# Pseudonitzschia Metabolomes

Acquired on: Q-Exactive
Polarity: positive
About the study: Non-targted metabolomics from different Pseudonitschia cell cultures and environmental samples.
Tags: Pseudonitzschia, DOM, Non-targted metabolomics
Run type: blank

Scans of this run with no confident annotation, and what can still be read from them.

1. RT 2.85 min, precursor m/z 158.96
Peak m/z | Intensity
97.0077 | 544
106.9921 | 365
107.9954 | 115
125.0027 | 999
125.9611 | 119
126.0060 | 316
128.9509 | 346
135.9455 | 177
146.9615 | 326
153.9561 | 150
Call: Likely inorganic or metal-containing ion. This scan alone may not settle the call. (p = 0.78)

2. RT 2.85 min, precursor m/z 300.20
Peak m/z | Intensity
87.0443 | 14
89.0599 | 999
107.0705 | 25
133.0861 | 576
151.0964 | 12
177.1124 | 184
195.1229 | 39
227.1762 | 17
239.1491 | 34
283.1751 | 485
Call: No annotation.

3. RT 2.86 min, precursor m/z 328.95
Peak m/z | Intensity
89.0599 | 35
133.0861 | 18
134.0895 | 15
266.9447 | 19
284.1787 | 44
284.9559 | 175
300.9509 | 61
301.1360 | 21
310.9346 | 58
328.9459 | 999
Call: Likely inorganic or metal-containing ion. This scan alone may not settle the call. (p = 0.78)
